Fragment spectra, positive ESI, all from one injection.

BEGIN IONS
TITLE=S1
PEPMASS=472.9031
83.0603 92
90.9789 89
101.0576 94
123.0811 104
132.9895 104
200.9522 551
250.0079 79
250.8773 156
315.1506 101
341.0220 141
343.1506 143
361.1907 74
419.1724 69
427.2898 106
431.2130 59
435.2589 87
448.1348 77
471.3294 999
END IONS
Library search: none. Formula: undetermined. Fragments with one fitting formula: 123.0811 C8H11O+, 83.0603 C4H7N2+. Retention 6.9 min.

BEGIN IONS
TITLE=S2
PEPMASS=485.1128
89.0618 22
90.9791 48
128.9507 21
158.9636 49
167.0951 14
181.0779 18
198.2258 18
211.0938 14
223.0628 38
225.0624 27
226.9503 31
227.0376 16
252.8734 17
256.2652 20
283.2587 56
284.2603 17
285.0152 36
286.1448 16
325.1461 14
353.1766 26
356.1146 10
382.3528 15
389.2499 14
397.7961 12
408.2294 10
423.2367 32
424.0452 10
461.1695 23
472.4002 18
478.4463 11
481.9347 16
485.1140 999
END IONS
Ion formula probably C23H21F3N2NaO3S+. Another ion of the same compound would help confirm this. Retention 6.8 min.

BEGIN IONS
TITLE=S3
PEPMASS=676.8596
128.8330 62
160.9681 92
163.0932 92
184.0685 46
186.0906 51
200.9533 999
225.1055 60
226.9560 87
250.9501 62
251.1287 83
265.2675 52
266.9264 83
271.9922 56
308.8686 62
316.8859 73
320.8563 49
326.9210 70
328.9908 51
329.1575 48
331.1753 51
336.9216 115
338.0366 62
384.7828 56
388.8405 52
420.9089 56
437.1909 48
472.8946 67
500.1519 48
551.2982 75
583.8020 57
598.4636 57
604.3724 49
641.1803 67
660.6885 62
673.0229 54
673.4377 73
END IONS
Likely inorganic or metal-containing ion. This scan alone may not settle the call. Retention 6.9 min.

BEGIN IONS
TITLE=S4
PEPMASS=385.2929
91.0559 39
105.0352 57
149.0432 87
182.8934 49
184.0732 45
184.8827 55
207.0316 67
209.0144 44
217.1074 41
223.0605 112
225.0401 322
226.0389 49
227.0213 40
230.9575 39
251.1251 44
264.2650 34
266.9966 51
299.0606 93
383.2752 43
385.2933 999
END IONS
Likely siloxane background ion. This scan alone may not settle the call. Retention 6.6 min.

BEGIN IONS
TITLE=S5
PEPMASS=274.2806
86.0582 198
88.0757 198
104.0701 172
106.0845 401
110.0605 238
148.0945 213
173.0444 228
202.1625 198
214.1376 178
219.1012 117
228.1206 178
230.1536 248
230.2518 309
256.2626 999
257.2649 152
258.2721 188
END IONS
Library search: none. Formula: undetermined. Retention 6.8 min.

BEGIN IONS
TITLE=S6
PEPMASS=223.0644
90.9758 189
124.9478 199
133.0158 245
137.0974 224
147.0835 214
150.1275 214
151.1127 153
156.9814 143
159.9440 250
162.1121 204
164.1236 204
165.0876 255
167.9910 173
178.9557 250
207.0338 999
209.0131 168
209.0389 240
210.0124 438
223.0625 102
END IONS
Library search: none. Formula: undetermined. Retention 6.6 min.

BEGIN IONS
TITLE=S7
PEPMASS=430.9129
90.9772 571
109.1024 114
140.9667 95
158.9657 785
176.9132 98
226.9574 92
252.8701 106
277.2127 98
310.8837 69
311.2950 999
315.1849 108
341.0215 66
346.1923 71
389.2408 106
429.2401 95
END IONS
Likely inorganic or metal-containing ion. This scan alone may not settle the call. Retention 6.4 min.

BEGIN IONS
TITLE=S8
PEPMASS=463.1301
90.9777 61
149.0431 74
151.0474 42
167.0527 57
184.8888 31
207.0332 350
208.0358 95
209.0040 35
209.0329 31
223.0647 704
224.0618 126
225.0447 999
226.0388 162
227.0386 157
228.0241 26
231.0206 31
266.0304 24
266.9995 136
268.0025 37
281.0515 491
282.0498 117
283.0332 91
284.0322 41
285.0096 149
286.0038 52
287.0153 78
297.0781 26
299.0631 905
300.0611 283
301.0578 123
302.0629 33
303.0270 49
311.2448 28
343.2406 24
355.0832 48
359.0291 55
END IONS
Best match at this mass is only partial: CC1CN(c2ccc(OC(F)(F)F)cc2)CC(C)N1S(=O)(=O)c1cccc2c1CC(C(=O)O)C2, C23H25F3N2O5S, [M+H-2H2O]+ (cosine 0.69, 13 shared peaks). Formula: undetermined. Retention 6.8 min.

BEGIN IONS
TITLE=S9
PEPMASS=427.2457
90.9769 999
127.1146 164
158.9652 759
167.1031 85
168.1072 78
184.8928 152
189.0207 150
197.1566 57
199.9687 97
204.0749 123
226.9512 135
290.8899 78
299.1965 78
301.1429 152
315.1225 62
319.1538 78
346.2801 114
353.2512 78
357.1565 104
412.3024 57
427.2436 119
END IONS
Ion formula probably C24H36NaO5+. This scan alone may not settle the call. Some main peaks are unassigned, so the spectrum may be mixed. Retention 6.9 min.

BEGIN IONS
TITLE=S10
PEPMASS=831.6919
104.1087 101
158.9640 73
184.0746 999 C12H10NO+
185.0732 52
206.0934 48 C8H17NO3P+
242.9375 57
298.8753 42
312.8593 42
340.6802 141
352.9141 105
362.9250 103
381.1773 46
417.2399 65
420.9033 63
426.0161 75
484.8823 81
491.1685 69
505.8434 89
511.8868 69
556.8710 67
624.8679 75
632.9826 52
638.4320 73
638.7974 59
642.7726 46
644.0173 46
665.0292 93
685.7747 105
692.9951 52
700.9618 50
729.0328 105
738.0788 52
770.3937 54
776.5892 48
777.5883 44
831.6914 54 C47H96N2O7P+ precursor
END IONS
Likely the lipid SM 42:1;O3 (C47H95N2O7P, [M+H]+). This scan alone may not settle the call. Retention 6.2 min.

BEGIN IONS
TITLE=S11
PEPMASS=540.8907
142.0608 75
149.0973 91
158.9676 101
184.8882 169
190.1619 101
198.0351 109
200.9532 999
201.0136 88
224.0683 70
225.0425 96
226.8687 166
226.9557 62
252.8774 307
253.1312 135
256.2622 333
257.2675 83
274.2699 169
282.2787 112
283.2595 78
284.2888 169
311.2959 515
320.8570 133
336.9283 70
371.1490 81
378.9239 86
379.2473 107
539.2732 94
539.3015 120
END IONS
Likely inorganic or metal-containing ion. This scan alone may not settle the call. Retention 6.7 min.

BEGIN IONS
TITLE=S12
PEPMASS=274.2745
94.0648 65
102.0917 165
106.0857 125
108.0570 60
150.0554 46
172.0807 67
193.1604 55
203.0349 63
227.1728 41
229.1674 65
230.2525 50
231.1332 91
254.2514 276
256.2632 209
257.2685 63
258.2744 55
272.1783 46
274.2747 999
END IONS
Ion formula probably C16H36NO2+. Retention 6.9 min.

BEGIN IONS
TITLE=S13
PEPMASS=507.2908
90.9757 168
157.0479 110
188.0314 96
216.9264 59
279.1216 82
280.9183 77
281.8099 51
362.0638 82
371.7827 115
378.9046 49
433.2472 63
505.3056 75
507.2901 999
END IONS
Ion formula probably C26H44NaO8+. This scan alone may not settle the call. Retention 6.5 min.

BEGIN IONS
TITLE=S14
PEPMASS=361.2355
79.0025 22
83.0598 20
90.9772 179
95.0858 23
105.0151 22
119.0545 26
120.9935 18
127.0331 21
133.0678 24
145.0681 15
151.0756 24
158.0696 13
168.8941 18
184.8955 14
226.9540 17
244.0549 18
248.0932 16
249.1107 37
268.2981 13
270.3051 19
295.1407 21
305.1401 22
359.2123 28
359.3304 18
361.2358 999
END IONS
Ion formula probably C20H34NaO4+. This scan alone may not settle the call. Retention 6.4 min.

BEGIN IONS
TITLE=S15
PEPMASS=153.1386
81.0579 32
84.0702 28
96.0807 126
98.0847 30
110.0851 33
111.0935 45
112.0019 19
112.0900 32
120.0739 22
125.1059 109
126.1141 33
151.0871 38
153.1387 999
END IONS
Ion formula C9H17N2+; adduct and structure open. Retention 6.9 min.

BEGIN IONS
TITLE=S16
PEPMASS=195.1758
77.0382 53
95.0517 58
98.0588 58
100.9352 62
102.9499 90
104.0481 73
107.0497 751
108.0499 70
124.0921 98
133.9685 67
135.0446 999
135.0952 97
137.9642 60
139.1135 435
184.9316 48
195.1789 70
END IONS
Ion formula probably C13H23O+. This scan alone may not settle the call. Some main peaks are unassigned, so the spectrum may be mixed. Retention 6.2 min.

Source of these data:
Acquired on: maXis
Method: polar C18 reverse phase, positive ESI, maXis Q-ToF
Run type: blank
Title: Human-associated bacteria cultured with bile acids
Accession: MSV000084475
